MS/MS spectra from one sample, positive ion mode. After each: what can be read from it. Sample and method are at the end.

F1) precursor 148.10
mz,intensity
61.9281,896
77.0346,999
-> Reads as inorganic or metal-containing ion. A better scan would help confirm this. Estimated probability 0.78. RT = 7.3 min

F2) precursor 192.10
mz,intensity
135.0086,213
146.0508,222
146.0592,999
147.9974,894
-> Reads as inorganic or metal-containing ion. A better scan would help confirm this. Estimated probability 0.78. RT = 7.3 min

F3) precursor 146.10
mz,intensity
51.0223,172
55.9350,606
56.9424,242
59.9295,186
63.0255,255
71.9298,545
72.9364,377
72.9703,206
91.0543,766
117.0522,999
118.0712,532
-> Reads as inorganic or metal-containing ion. A better scan would help confirm this. Estimated probability 0.78. RT = 7.3 min

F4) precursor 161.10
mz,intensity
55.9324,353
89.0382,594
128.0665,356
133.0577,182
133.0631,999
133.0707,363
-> Reads as inorganic or metal-containing ion. A better scan would help confirm this. Estimated probability 0.78. RT = 7.3 min

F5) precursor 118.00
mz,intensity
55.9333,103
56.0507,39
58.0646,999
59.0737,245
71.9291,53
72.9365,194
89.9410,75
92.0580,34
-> Reads as inorganic or metal-containing ion. A better scan would help confirm this. Estimated probability 0.78. RT = 7.3 min

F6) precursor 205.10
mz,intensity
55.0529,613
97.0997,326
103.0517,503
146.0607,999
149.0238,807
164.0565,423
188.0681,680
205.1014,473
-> Reads as inorganic or metal-containing ion. A better scan would help confirm this. Estimated probability 0.78. RT = 7.3 min

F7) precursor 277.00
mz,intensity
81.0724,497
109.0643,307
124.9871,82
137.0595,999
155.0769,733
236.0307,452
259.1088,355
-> Reads as inorganic or metal-containing ion. A better scan would help confirm this. Estimated probability 0.78. RT = 7.3 min

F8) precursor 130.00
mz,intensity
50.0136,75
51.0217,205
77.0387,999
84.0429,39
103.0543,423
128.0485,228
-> Reads as inorganic or metal-containing ion. A better scan would help confirm this. Estimated probability 0.78. RT = 7.3 min

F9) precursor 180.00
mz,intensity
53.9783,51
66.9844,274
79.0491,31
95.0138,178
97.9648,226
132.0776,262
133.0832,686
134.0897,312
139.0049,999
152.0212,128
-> Likely calcium adduct ion: CaC6H8N2S+. Estimated probability 0.60. RT = 7.3 min

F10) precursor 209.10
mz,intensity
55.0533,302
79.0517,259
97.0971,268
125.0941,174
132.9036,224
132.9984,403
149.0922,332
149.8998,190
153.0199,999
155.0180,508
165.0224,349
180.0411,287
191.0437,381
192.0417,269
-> Reads as inorganic or metal-containing ion. A better scan would help confirm this. Estimated probability 0.78. RT = 7.3 min

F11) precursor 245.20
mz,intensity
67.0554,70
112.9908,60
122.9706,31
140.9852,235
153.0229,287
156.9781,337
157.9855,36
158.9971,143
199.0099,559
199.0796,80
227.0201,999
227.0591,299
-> Reads as inorganic or metal-containing ion. A better scan would help confirm this. Estimated probability 0.78. RT = 7.3 min

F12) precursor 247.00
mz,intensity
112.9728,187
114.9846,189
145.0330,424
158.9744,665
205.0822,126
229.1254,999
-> Reads as inorganic or metal-containing ion. A better scan would help confirm this. Estimated probability 0.78. RT = 7.3 min

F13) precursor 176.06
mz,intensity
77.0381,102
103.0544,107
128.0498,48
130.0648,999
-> Reads as inorganic or metal-containing ion. A better scan would help confirm this. Estimated probability 0.78. RT = 7.3 min

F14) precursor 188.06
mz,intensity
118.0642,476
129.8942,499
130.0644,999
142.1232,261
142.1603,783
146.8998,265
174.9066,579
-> Reads as inorganic or metal-containing ion. A better scan would help confirm this. Estimated probability 0.78. RT = 7.3 min

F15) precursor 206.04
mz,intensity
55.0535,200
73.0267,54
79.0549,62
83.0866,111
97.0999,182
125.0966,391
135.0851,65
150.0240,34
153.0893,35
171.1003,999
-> Reads as inorganic or metal-containing ion. A better scan would help confirm this. Estimated probability 0.78. RT = 7.3 min

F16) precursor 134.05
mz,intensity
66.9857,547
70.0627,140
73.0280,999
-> Reads as inorganic or metal-containing ion. A better scan would help confirm this. Estimated probability 0.78. RT = 7.4 min

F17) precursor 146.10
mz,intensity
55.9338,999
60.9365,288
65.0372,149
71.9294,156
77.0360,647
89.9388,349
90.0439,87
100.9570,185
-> Reads as inorganic or metal-containing ion. A better scan would help confirm this. Estimated probability 0.78. RT = 7.4 min

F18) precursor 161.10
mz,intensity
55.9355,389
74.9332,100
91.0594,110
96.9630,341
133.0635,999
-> Reads as inorganic or metal-containing ion. A better scan would help confirm this. Estimated probability 0.78. RT = 7.4 min

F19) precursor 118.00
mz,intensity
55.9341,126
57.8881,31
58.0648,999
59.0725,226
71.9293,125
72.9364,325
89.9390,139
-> Reads as inorganic or metal-containing ion. Estimated probability 0.80. RT = 7.4 min

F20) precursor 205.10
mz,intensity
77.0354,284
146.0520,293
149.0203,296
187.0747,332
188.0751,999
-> Reads as inorganic or metal-containing ion. A better scan would help confirm this. Estimated probability 0.78. RT = 7.4 min

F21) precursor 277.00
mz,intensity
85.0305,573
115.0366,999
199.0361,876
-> Reads as inorganic or metal-containing ion. A better scan would help confirm this. Estimated probability 0.78. RT = 7.4 min

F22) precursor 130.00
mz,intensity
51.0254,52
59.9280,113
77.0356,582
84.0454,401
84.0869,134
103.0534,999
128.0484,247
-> Reads as inorganic or metal-containing ion. A better scan would help confirm this. Estimated probability 0.78. RT = 7.4 min

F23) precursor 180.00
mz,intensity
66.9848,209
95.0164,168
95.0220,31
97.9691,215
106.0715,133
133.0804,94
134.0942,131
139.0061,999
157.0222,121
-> Likely calcium adduct ion: CaC6H8N2S+. Estimated probability 0.60. RT = 7.4 min

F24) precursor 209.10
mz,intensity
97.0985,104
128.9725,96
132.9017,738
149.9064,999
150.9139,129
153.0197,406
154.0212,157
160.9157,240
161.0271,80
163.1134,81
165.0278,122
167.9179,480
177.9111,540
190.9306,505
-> Reads as inorganic or metal-containing ion. Estimated probability 0.80. RT = 7.4 min

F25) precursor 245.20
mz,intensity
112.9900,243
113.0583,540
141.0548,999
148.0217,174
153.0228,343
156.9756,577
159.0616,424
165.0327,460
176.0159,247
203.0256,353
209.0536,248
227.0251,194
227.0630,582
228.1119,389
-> Reads as inorganic or metal-containing ion. A better scan would help confirm this. Estimated probability 0.78. RT = 7.4 min

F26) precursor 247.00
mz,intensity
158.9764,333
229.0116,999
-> Reads as inorganic or metal-containing ion. A better scan would help confirm this. Estimated probability 0.78. RT = 7.4 min

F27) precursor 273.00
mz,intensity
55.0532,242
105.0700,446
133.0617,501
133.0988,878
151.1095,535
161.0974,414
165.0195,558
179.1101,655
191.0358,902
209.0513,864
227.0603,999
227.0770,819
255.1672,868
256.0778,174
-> No annotation. RT = 7.4 min

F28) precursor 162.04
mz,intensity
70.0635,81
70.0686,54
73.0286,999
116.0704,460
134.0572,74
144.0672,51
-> Small ions: 73.0286 C3H5O2+. RT = 7.4 min

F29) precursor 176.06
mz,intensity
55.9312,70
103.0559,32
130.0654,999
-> Reads as inorganic or metal-containing ion. A better scan would help confirm this. Estimated probability 0.78. RT = 7.4 min

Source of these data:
Species: Mus musculus
Instrument: ABI Sciex 5600 TripleTOF
Treatment: none (chow diet)
Genotype: Ahr knockout (Ahr-/-)
Material: serum
This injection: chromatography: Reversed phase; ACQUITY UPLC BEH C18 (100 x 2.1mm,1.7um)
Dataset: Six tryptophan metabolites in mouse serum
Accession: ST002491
